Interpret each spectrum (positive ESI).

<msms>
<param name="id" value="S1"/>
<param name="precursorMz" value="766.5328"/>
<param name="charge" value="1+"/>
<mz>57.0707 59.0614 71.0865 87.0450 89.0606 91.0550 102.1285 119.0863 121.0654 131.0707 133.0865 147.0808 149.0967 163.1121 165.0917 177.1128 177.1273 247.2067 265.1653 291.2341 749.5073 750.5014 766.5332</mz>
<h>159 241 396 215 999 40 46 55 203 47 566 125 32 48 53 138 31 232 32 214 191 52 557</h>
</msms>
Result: Tentatively CCCCCCCCCc1ccc(OCCOCCOCCOCCOCCOCCOCCOCCOCCOCCOCCOCCO)cc1 or a related isomer (C39H72O13, [M+NH4]+). Class: Phenol ethers. It comes off at 2.9 min.
Peak assignments: 57.0707 C4H9+ | 71.0865 C5H11+ | 87.0450 C4H7O2+ | 89.0606 C4H9O2+ | 119.0863 C9H11+ | 121.0654 C8H9O+ | 131.0707 C6H11O3+ | 133.0865 C6H13O3+ | 147.0808 C10H11O+ | 163.1121 C11H15O+ | 165.0917 C10H13O2+ | 177.1128 C8H17O4+ | 247.2067 C17H27O+ | 291.2341 C19H31O2+ | 749.5073 C39H73O13+ (loss of NH3) | 750.5014 C38H72NO13+ (loss of CH4) | 766.5332 C39H76NO13+ (precursor)
Candidates for C39H72O13 [M+NH4]+, with the chance of each: CCCCCCCCCc1ccc(OCCOCCOCCOCCOCCOCCOCCOCCOCCOCCOCCOCCO)cc1 0.34 | CCCCCCC(C)(C)c1ccc(OCCOCCOCCOCCOCCOCCOCCOCCOCCOCCOCCOCCO)cc1 0.10 | CCC(C)CCC(CC)c1ccc(OCCOCCOCCOCCOCCOCCOCCOCCOCCOCCOCCOCCO)cc1 0.06 | CCCCC(CCCC)c1ccc(OCCOCCOCCOCCOCCOCCOCCOCCOCCOCCOCCOCCO)cc1 0.03 | none of these 0.47

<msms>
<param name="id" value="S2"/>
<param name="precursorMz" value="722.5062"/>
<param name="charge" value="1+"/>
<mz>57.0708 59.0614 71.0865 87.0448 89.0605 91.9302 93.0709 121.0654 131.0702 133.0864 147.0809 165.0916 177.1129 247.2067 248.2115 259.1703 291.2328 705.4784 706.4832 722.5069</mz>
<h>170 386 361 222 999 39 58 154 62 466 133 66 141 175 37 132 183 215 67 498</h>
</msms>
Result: Tentatively CCCCCCCCCc1ccc(OCCOCCOCCOCCOCCOCCOCCOCCOCCOCCOCCO)cc1 or a related isomer (C37H68O12, [M+NH4]+). Class: Phenol ethers. It comes off at 3.0 min.
Peak assignments: 57.0708 C4H9+ | 71.0865 C5H11+ | 87.0448 C4H7O2+ | 89.0605 C4H9O2+ | 93.0709 C7H9+ | 121.0654 C8H9O+ | 131.0702 C6H11O3+ | 133.0864 C6H13O3+ | 147.0809 C10H11O+ | 165.0916 C10H13O2+ | 177.1129 C8H17O4+ | 247.2067 C17H27O+ | 259.1703 C17H23O2+ | 291.2328 C19H31O2+ | 705.4784 C37H69O12+ (loss of NH3) | 722.5069 C37H72NO12+ (precursor)
Candidates for C37H68O12 [M+NH4]+, with the chance of each: CCCCCCCCCc1ccc(OCCOCCOCCOCCOCCOCCOCCOCCOCCOCCOCCO)cc1 0.35 | CCCCCCC(C)(C)c1ccc(OCCOCCOCCOCCOCCOCCOCCOCCOCCOCCOCCO)cc1 0.11 | CCC(C)CCC(CC)c1ccc(OCCOCCOCCOCCOCCOCCOCCOCCOCCOCCOCCO)cc1 0.07 | none of these 0.47

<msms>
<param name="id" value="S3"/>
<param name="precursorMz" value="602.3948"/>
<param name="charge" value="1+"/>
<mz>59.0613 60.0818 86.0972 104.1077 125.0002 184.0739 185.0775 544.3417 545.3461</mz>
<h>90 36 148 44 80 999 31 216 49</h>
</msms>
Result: Small ions: 86.0972 C5H12N+, 59.0613 C2H7N2+. Formula: undetermined. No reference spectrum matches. It comes off at 3.0 min.

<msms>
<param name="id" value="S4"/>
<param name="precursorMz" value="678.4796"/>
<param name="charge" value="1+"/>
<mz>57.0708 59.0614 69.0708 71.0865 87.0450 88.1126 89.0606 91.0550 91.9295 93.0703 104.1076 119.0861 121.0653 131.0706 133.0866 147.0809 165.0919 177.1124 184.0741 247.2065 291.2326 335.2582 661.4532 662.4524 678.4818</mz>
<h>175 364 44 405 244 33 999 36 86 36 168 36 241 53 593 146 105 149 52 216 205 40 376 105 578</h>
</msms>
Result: Tentatively CC(C)CCCCCCc1ccc(OCCOCCOCCOCCOCCOCCOCCOCCOCCOCCO)cc1 or a related isomer (C35H64O11, [M+NH4]+). Class: Phenol ethers. It comes off at 3.0 min.
Peak assignments: 57.0708 C4H9+ | 69.0708 C5H9+ | 71.0865 C5H11+ | 87.0450 C4H7O2+ | 89.0606 C4H9O2+ | 121.0653 C8H9O+ | 131.0706 C6H11O3+ | 133.0866 C6H13O3+ | 147.0809 C10H11O+ | 165.0919 C10H13O2+ | 177.1124 C8H17O4+ | 247.2065 C17H27O+ | 291.2326 C19H31O2+ | 661.4532 C35H65O11+ (loss of NH3) | 662.4524 C34H64NO11+ (loss of CH4) | 678.4818 C35H68NO11+ (precursor)
Candidates for C35H64O11 [M+NH4]+, with the chance of each: CCCCCCCCCc1ccc(OCCOCCOCCOCCOCCOCCOCCOCCOCCOCCO)cc1 0.29 | CCCCCCC(C)(C)c1ccc(OCCOCCOCCOCCOCCOCCOCCOCCOCCOCCO)cc1 0.14 | CC(C)C(C)CC(C)(C)c1ccc(OCCOCCOCCOCCOCCOCCOCCOCCOCCOCCO)cc1 0.06 | CC(C)CCCCCCc1ccc(OCCOCCOCCOCCOCCOCCOCCOCCOCCOCCO)cc1 0.03 | none of these 0.48

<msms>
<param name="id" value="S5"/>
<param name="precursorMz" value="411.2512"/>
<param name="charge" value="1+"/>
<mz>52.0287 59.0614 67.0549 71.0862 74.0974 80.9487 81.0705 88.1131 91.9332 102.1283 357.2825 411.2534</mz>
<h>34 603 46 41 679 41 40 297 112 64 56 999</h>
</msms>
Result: Best ion formula, uncertain: C21H40KO5+. This ion alone may not settle the call. Much of the strong signal is not assigned to this ion. It comes off at 3.0 min.

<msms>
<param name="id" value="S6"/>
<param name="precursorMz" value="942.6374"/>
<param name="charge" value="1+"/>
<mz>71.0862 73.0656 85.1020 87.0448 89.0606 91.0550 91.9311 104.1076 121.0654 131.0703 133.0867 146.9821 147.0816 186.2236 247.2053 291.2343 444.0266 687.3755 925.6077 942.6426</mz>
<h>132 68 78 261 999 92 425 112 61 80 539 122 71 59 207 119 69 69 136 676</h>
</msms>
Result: Tentatively CCCCCCCCCc1ccc(OCCOCCOCCOCCOCCOCCOCCOCCOCCOCCOCCOCCOCCOCCOCCOCCO)cc1 or a related isomer (C47H88O17, [M+NH4]+). It comes off at 3.0 min.
Peak assignments: 71.0862 C5H11+ | 73.0656 C4H9O+ | 85.1020 C6H13+ | 87.0448 C4H7O2+ | 89.0606 C4H9O2+ | 91.0550 C7H7+ | 121.0654 C8H9O+ | 131.0703 C6H11O3+ | 133.0867 C6H13O3+ | 147.0816 C10H11O+ | 186.2236 C12H28N+ | 291.2343 C19H31O2+ | 942.6426 C47H92NO17+ (precursor)
Candidates for C47H88O17 [M+NH4]+, with the chance of each: CCCCCCCCCc1ccc(OCCOCCOCCOCCOCCOCCOCCOCCOCCOCCOCCOCCOCCOCCOCCOCCO)cc1 0.37 | CCCCCCC(C)(C)c1ccc(OCCOCCOCCOCCOCCOCCOCCOCCOCCOCCOCCOCCOCCOCCOCCOCCO)cc1 0.07 | CCCCCC(C)(CC)c1ccc(OCCOCCOCCOCCOCCOCCOCCOCCOCCOCCOCCOCCOCCOCCOCCOCCO)cc1 0.06 | CCCC(C)(CC(C)C)c1ccc(OCCOCCOCCOCCOCCOCCOCCOCCOCCOCCOCCOCCOCCOCCOCCOCCO)cc1 0.06 | none of these 0.44

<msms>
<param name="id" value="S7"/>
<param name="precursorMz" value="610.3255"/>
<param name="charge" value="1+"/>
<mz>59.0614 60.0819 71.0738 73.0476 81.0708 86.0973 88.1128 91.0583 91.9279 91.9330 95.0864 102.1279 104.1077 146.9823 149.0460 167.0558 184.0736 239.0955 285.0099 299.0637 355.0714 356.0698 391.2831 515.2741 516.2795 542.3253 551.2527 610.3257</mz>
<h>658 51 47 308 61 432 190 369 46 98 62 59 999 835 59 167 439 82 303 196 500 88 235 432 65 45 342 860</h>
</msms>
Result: Precursor loses C3H9N to 551.2527. Small ions: 104.1077 C5H14NO+, 102.1279 C6H16N+, 95.0864 C7H11+, 88.1128 C5H14N+, 86.0973 C5H12N+, 81.0708 C6H9+, 60.0819 C3H10N+, 59.0614 C2H7N2+. Formula: undetermined. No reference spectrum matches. It comes off at 3.0 min.

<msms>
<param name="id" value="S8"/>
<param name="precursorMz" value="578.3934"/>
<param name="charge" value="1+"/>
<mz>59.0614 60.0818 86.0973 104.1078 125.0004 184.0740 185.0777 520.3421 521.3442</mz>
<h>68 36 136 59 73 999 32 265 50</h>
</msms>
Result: Small ions: 104.1078 C5H14NO+, 86.0973 C5H12N+, 59.0614 C2H7N2+. Formula: undetermined. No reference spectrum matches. It comes off at 3.1 min.

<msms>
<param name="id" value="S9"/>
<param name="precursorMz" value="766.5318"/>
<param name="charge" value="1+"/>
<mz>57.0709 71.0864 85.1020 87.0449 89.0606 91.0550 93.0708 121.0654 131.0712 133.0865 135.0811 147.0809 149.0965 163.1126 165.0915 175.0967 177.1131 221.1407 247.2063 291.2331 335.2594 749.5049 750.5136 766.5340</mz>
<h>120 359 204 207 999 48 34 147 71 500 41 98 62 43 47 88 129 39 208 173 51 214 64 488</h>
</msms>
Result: Tentatively CCCCCCCCCc1ccc(OCCOCCOCCOCCOCCOCCOCCOCCOCCOCCOCCOCCO)cc1 or a related isomer (C39H72O13, [M+NH4]+). It comes off at 3.1 min.
Peak assignments: 57.0709 C4H9+ | 71.0864 C5H11+ | 85.1020 C6H13+ | 87.0449 C4H7O2+ | 89.0606 C4H9O2+ | 91.0550 C7H7+ | 121.0654 C8H9O+ | 131.0712 C6H11O3+ | 133.0865 C6H13O3+ | 135.0811 C9H11O+ | 147.0809 C10H11O+ | 149.0965 C10H13O+ | 163.1126 C11H15O+ | 165.0915 C10H13O2+ | 175.0967 C8H15O4+ | 177.1131 C8H17O4+ | 247.2063 C17H27O+ | 291.2331 C19H31O2+ | 335.2594 C21H35O3+ | 749.5049 C39H73O13+ (loss of NH3) | 766.5340 C39H76NO13+ (precursor)
Candidates for C39H72O13 [M+NH4]+, with the chance of each: CCCCCCCCCc1ccc(OCCOCCOCCOCCOCCOCCOCCOCCOCCOCCOCCOCCO)cc1 0.34 | CCCCCCC(C)(C)c1ccc(OCCOCCOCCOCCOCCOCCOCCOCCOCCOCCOCCOCCO)cc1 0.10 | CCC(C)CCC(CC)c1ccc(OCCOCCOCCOCCOCCOCCOCCOCCOCCOCCOCCOCCO)cc1 0.06 | CCCCC(CCCC)c1ccc(OCCOCCOCCOCCOCCOCCOCCOCCOCCOCCOCCOCCO)cc1 0.03 | none of these 0.47

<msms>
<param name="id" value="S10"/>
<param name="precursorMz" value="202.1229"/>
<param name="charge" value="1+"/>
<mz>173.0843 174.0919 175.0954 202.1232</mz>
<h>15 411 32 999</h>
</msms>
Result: [M+H]+ of C13H15NO; best candidate, uncertain: 6-ethoxy-2,4-dimethylquinoline, CCOc1ccc2nc(C)cc(C)c2c1. It comes off at 3.1 min.
Peak assignments: 174.0919 C11H12NO+ (loss of C2H4) | 202.1232 C13H16NO+ (precursor)
Candidates for C13H15NO [M+H]+, with the chance of each: 6-ethoxy-2,4-dimethylquinoline, CCOc1ccc2nc(C)cc(C)c2c1 0.67 | none of these 0.33

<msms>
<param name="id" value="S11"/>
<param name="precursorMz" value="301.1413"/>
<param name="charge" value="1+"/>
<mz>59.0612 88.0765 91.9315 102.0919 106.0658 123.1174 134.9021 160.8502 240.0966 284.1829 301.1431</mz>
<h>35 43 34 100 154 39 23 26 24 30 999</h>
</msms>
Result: Small ions: 123.1174 C9H15+, 106.0658 C7H8N+, 88.0765 C4H10NO+, 59.0612 C2H7N2+. Tentative formulas, best first: C14H17N6O2+ 0.13. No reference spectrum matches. It comes off at 3.1 min.

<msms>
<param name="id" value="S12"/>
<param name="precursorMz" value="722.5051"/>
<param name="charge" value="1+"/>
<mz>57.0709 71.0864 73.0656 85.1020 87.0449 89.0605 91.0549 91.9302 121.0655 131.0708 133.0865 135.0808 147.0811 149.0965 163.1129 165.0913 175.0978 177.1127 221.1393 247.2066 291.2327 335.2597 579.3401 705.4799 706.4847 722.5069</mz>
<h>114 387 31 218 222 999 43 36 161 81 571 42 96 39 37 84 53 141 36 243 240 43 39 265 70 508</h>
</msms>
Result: Tentatively CCCCCCCCCc1ccc(OCCOCCOCCOCCOCCOCCOCCOCCOCCOCCOCCO)cc1 or a related isomer (C37H68O12, [M+NH4]+). Class: Phenol ethers. It comes off at 3.1 min.
Peak assignments: 57.0709 C4H9+ | 71.0864 C5H11+ | 85.1020 C6H13+ | 87.0449 C4H7O2+ | 89.0605 C4H9O2+ | 91.0549 C7H7+ | 121.0655 C8H9O+ | 131.0708 C6H11O3+ | 133.0865 C6H13O3+ | 135.0808 C9H11O+ | 147.0811 C10H11O+ | 165.0913 C10H13O2+ | 175.0978 C8H15O4+ | 177.1127 C8H17O4+ | 247.2066 C17H27O+ | 291.2327 C19H31O2+ | 335.2597 C21H35O3+ | 705.4799 C37H69O12+ (loss of NH3) | 722.5069 C37H72NO12+ (precursor)
Candidates for C37H68O12 [M+NH4]+, with the chance of each: CCCCCCCCCc1ccc(OCCOCCOCCOCCOCCOCCOCCOCCOCCOCCOCCO)cc1 0.37 | CCCCCCC(C)(C)c1ccc(OCCOCCOCCOCCOCCOCCOCCOCCOCCOCCOCCO)cc1 0.11 | CCC(C)CCC(CC)c1ccc(OCCOCCOCCOCCOCCOCCOCCOCCOCCOCCOCCO)cc1 0.06 | none of these 0.46

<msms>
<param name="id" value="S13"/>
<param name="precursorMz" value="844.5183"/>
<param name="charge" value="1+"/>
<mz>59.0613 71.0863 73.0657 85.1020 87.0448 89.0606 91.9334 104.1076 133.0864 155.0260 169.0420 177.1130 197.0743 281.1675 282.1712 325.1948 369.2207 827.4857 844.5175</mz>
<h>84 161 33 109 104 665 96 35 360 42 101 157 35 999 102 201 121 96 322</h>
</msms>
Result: Small ions: 89.0606 C4H9O2+, 87.0448 C4H7O2+, 85.1020 C6H13+, 71.0863 C5H11+, 59.0613 C2H7N2+. Formula: undetermined. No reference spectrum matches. It comes off at 3.1 min.

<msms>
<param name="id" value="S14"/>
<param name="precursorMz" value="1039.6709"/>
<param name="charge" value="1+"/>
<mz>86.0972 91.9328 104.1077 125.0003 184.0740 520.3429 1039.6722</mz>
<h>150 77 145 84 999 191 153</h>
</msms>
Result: Best ion formula, uncertain: C52H101N2O14P2+. Class: Glycerophospholipids. It comes off at 3.1 min.
Peak assignments: 86.0972 C5H12N+ | 104.1077 C5H14NO+ | 125.0003 C2H6O4P+ | 1039.6722 C52H101N2O14P2+ (precursor)

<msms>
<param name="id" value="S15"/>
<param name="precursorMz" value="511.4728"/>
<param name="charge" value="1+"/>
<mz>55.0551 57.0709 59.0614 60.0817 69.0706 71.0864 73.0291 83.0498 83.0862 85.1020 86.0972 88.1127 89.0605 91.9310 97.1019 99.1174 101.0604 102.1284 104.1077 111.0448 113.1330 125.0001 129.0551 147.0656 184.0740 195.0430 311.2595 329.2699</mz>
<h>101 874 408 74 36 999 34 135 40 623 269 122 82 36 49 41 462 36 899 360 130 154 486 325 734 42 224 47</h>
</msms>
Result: Small ions: 113.1330 C8H17+, 104.1077 C5H14NO+, 89.0605 C4H9O2+, 88.1127 C5H14N+, 86.0972 C5H12N+, 85.1020 C6H13+, 71.0864 C5H11+, 60.0817 C3H10N+, 59.0614 C2H7N2+, 57.0709 C4H9+, 55.0551 C4H7+. Formula: undetermined. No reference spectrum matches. It comes off at 3.2 min.

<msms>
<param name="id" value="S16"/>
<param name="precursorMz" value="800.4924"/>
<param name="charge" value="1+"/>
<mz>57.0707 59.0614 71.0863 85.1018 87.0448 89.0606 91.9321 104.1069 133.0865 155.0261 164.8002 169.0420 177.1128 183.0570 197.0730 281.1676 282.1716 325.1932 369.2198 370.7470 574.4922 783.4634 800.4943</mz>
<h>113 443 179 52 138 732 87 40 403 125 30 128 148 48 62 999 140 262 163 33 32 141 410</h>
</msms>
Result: Small ions: 89.0606 C4H9O2+, 87.0448 C4H7O2+, 85.1018 C6H13+, 71.0863 C5H11+, 59.0614 C2H7N2+, 57.0707 C4H9+. Formula: undetermined. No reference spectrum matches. It comes off at 3.2 min.

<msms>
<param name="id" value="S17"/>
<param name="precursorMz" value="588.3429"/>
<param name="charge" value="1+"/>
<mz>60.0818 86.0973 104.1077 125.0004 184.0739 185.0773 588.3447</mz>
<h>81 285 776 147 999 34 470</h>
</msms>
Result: Small ions: 104.1077 C5H14NO+, 86.0973 C5H12N+, 60.0818 C3H10N+. Formula: undetermined. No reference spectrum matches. It comes off at 3.2 min.

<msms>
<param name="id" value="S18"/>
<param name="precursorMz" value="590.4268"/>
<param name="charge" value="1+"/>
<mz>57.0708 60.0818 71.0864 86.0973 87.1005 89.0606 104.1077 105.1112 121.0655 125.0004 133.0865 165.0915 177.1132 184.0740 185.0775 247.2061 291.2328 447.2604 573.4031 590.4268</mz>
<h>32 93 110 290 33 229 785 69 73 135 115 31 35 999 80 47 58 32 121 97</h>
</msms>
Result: Precursor loses NH3 to 573.4031. Small ions: 104.1077 C5H14NO+, 89.0606 C4H9O2+, 86.0973 C5H12N+, 71.0864 C5H11+, 60.0818 C3H10N+. Formula: undetermined. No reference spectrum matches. It comes off at 3.2 min.

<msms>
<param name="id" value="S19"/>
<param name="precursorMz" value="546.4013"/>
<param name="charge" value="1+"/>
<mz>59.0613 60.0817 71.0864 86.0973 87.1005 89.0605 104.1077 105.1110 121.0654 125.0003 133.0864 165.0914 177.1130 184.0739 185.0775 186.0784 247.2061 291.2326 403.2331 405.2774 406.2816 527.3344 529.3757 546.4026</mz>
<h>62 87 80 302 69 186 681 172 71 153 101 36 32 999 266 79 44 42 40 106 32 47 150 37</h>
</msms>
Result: Precursor loses NH3 to 529.3757. Small ions: 104.1077 C5H14NO+, 89.0605 C4H9O2+, 86.0973 C5H12N+, 71.0864 C5H11+, 60.0817 C3H10N+, 59.0613 C2H7N2+. Formula: undetermined. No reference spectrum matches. It comes off at 3.2 min.

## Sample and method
Species: Homo sapiens
MS platform: Q-Exactive
Preparation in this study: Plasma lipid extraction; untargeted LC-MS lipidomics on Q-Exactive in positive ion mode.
Material: plasma
Clinical group: normal control
Method: positive mode LC-MS, Q-Exactive
Study: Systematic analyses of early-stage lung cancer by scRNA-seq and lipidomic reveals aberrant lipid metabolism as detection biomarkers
